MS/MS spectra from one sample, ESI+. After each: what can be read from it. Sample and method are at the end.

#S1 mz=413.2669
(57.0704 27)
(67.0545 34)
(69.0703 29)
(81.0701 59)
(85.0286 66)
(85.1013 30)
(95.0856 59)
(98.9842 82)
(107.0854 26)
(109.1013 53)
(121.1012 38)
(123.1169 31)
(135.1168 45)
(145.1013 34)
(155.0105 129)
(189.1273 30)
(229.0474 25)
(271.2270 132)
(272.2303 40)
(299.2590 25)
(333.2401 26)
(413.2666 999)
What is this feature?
Fragment formulas: 271.2270 C16H31O3+, 135.1168 C10H15+, 109.1013 C8H13+, 95.0856 C7H11+, 85.0286 C4H5O2+, 81.0701 C6H9+. Ion formula probably C24H38NaO4+. Confidence 0.55. Eluted at 4.4 min.

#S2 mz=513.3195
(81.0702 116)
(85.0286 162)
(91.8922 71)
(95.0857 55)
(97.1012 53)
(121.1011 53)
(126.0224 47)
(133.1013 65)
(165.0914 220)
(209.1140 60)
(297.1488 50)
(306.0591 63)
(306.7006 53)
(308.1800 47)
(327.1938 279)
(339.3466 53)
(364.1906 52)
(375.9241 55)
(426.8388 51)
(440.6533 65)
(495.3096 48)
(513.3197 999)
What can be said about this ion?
Neutral losses: H2O to 495.3096. Assigned ions: 327.1938 C19H28NaO3+, 165.0914 C10H13O2+. Ion formula probably C29H46NaO6+. Confidence 0.79. Eluted at 4.3 min.

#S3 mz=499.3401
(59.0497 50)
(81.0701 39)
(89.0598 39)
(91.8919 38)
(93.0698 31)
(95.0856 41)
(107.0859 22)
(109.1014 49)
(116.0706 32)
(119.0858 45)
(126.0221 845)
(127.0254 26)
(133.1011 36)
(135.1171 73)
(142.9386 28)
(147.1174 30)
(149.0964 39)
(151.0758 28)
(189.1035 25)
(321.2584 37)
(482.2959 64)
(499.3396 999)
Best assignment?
Ion formula probably C29H48NaO5+. Another ion of the same compound would help confirm this. Eluted at 4.3 min.

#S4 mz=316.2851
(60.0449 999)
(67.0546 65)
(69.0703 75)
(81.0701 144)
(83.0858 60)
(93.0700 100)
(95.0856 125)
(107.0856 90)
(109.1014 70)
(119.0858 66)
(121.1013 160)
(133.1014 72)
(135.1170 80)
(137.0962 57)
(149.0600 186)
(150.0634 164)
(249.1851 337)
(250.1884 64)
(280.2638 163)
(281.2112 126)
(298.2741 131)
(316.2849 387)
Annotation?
Neutral losses: H2O to 298.2741, 2 H2O to 280.2638. Assigned ions: 298.2741 C18H36NO2+, 280.2638 C18H34NO+, 121.1013 C9H13+, 95.0856 C7H11+, 81.0701 C6H9+, 60.0449 C2H6NO+. Likely formula C18H37NO3 ([M+H]+, ion C18H38NO3+). Confidence 0.71. Eluted at 4.4 min.

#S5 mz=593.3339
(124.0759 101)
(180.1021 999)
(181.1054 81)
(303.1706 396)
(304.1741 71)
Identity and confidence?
Tentatively Urobilinogen, CCC1=C(C)C(Cc2[nH]c(Cc3[nH]c(CC4NC(=O)C(C)=C4CC)c(C)c3CCC(=O)O)c(CCC(=O)O)c2C)NC1=O (C33H44N4O6, [M+H]+). Likely class: Tetrapyrroles and derivatives. Confidence 0.65. Eluted at 4.3 min.
Candidates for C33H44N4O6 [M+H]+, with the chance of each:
  Urobilinogen, CCC1=C(C)C(Cc2[nH]c(Cc3[nH]c(CC4NC(=O)C(C)=C4CC)c(C)c3CCC(=O)O)c(CCC(=O)O)c2C)NC1=O, p=0.65
  CCC1=C(C)C(Cc2[nH]c(Cc3[nH]c(CC4NC(=O)C(CC)=C4C)c(C)c3CCC(=O)O)c(CCC(=O)O)c2C)NC1=O, p=0.06
  none of these, p=0.29

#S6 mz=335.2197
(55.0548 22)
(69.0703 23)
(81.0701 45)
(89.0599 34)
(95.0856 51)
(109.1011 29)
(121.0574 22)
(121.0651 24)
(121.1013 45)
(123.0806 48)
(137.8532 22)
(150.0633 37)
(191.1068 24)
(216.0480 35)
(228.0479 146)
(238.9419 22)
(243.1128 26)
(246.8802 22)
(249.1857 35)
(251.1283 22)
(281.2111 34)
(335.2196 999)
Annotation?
Ion formula probably C18H32NaO4+. This scan alone may not settle the call. Eluted at 4.4 min.

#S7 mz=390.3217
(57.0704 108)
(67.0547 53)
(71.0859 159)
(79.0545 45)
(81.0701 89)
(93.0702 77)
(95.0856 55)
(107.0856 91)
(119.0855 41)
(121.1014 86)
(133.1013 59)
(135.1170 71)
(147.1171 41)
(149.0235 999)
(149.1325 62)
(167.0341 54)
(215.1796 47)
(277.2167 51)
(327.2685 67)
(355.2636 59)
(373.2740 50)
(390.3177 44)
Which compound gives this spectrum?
Ion formula probably C21H44NO5+. The call may need more than this one scan. Eluted at 4.3 min.

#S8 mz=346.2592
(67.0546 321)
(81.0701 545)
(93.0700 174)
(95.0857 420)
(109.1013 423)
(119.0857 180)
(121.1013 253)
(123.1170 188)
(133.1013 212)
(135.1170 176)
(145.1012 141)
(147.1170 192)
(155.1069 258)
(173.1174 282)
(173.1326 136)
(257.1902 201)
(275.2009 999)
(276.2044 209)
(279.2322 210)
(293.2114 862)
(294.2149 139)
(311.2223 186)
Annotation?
Neutral losses: H2O + NH3 to 311.2223. Fragment formulas: 293.2114 C18H29O3+, 275.2009 C18H27O2+, 109.1013 C8H13+, 95.0857 C7H11+, 81.0701 C6H9+, 67.0546 C5H7+. Tentatively the lipid FA 18:2;O3 (C18H32O5, [M+NH4]+). Confidence 0.69. Eluted at 4.3 min.

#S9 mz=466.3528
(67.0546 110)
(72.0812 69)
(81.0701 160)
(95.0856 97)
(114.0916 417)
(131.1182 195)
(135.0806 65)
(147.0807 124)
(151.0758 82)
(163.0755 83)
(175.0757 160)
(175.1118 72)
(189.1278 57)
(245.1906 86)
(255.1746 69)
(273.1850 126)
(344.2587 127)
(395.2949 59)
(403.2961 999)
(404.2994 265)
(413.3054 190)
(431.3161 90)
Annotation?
The ion is C27H48NO5+. This scan alone may not settle the call. Much of the strong signal is not assigned to this ion. Eluted at 4.4 min.

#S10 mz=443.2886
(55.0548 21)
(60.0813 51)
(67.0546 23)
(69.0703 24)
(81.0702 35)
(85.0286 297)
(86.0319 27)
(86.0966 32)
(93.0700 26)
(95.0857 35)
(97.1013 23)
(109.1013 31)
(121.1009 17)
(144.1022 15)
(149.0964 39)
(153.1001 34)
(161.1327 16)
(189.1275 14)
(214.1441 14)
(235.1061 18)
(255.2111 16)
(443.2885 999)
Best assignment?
Low-mass fragments fit 149.0964 C10H13O+, 95.0857 C7H11+, 85.0286 C4H5O2+, 81.0702 C6H9+, 60.0813 C3H10N+. Possible markers: 85.0286 (the acylcarnitine marker). Ranked ion formulas (unconfirmed): C19H44N2O7P+, score 0.08. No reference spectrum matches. Eluted at 4.4 min.

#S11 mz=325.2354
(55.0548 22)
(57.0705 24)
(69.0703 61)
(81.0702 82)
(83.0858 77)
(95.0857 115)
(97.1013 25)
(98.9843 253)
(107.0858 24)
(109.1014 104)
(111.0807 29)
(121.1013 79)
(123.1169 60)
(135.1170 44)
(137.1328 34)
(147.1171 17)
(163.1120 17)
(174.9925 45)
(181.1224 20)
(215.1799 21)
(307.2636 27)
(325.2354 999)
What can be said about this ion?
Ion formula probably C17H34NaO4+. This scan alone may not settle the call. Confidence 0.74. Eluted at 4.4 min.

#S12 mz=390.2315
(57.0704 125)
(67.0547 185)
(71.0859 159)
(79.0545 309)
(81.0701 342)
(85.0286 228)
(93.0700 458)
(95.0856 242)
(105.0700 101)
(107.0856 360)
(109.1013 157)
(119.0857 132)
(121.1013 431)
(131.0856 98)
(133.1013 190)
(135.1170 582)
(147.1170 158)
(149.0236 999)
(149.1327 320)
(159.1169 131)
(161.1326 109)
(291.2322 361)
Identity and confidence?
Ion formula probably C19H36NO5S+. Another ion of the same compound would help confirm this. Confidence 0.60. Eluted at 4.4 min.

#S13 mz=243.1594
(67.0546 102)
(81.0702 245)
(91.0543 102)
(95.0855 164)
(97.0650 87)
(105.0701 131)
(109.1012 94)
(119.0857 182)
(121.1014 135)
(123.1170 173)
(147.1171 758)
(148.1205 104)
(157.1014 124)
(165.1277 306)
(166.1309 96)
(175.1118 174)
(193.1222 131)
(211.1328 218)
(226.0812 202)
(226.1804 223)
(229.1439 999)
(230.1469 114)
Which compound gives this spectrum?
Neutral losses: CH4O to 211.1328. Assigned ions: 229.1439 C12H21O4+, 211.1328 C12H19O3+, 165.1277 C11H17O+, 147.1171 C11H15+, 119.0857 C9H11+, 81.0702 C6H9+. Tentatively the lipid FA 12:2;O2 methyl ester (C13H22O4, [M+H]+). Confidence 0.52. Eluted at 4.3 min.

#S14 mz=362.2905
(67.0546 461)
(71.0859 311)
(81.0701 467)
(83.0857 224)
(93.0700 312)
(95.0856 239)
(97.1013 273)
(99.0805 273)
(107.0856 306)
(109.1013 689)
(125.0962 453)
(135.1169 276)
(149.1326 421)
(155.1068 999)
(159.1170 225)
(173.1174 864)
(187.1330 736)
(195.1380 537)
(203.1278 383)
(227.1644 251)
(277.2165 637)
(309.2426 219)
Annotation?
Fragments: 187.1330 C10H19O3+, 173.1174 C9H17O3+, 155.1068 C9H15O2+, 109.1013 C8H13+. Likely formula C19H36O5 ([M+NH4]+, ion C19H40NO5+). Likely class: Fatty Acyls. Confidence 0.98. Eluted at 4.2 min.

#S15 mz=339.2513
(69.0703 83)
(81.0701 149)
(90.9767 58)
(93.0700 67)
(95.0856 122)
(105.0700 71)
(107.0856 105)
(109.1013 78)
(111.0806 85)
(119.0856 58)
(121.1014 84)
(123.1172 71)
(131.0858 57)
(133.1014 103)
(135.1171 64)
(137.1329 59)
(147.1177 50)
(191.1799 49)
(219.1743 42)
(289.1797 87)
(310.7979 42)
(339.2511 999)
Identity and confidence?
Likely 9,10-Dihydroxystearic acid, CCCCCCCCC(O)C(O)CCCCCCCC(=O)O or a close isomer (C18H36O4, [M+Na]+). Another ion of the same compound would help confirm this. Confidence 0.79. Eluted at 4.3 min.

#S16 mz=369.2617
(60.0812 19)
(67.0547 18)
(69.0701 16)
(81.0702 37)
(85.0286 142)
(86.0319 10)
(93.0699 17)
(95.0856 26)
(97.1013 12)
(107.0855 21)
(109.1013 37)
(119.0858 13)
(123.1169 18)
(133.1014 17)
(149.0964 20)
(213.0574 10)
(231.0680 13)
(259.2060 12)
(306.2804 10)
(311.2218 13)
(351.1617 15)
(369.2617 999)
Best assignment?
Main product ions: 109.1013 C8H13+, 85.0286 C4H5O2+. Ion formula probably C19H38NaO5+. Confidence 0.54. Eluted at 4.4 min.

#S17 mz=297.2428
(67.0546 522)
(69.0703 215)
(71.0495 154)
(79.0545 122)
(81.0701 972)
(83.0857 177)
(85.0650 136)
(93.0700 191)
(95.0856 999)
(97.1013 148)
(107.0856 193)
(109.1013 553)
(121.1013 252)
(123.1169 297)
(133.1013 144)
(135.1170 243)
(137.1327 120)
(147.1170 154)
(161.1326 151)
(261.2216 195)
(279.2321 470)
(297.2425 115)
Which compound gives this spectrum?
Neutral losses: H2O to 279.2321, 2 H2O to 261.2216. Peaks explained: 279.2321 C18H31O2+, 123.1169 C9H15+, 109.1013 C8H13+, 95.0856 C7H11+, 81.0701 C6H9+, 67.0546 C5H7+. Tentatively the lipid FA 18:1;O2 (C18H34O4, [M+H-H2O]+). Confidence 0.55. Eluted at 4.4 min.

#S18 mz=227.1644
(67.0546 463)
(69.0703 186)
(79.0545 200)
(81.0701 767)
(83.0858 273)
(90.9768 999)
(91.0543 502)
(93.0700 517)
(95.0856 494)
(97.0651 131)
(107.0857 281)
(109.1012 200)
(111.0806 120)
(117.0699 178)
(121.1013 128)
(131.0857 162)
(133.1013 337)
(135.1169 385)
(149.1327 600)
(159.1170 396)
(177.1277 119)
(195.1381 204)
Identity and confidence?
Neutral losses: CH4O to 195.1381. Likely formula C13H22O3 ([M+H]+, ion C13H23O3+). Likely class: Fatty Acyls. Confidence 0.75. Eluted at 4.3 min.

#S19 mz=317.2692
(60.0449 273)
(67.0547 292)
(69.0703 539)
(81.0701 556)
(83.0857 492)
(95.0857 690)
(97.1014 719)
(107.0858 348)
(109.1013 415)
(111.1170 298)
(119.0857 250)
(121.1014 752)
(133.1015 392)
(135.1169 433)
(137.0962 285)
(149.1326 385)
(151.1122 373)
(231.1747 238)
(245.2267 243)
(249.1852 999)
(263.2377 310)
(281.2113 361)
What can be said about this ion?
Neutral losses: 3 H2O to 263.2377. The ion is C18H37O4+. Likely class: Fatty Acyls. This scan alone may not settle the call. Confidence 0.96. Eluted at 4.3 min.

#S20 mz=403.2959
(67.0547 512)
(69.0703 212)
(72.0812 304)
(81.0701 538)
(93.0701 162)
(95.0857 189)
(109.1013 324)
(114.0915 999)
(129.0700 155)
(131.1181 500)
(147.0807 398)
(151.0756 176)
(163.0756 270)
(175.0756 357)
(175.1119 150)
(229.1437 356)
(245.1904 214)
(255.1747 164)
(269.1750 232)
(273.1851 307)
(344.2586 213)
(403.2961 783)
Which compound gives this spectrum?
Main product ions: 114.0915 C6H12NO+, 81.0701 C6H9+. Ion formula probably C24H39N2O3+. Confidence 0.52. Eluted at 4.4 min.

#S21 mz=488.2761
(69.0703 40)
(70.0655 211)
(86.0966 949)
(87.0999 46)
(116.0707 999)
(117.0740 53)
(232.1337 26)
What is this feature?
Peaks explained: 116.0707 C5H10NO2+, 86.0966 C5H12N+, 70.0655 C4H8N+. Ion formula probably C26H38N3O6+. Likely class: Carboxylic acids and derivatives. Confidence 0.88. Eluted at 4.4 min.

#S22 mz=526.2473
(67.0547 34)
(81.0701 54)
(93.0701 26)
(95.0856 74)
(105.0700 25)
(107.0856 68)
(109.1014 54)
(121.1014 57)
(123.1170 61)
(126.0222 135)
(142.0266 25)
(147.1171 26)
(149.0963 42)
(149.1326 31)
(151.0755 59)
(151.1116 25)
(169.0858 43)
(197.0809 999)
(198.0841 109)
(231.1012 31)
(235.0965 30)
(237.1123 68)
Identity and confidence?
Ranked ion formulas (unconfirmed): C26H40NO8S+, score 0.59. If C26H40NO8S+: assigned ions: 237.1123 C13H17O4+, 197.0809 C10H13O4+, 126.0222 C2H8NO3S+, 123.1170 C9H15+, 107.0856 C8H11+, 95.0856 C7H11+. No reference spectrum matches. Eluted at 4.3 min.

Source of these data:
Species: Mus musculus
MS platform: Q Exactive
This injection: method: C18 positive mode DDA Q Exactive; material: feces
Project: Maternal Infant Mouse Antibiotics
Repository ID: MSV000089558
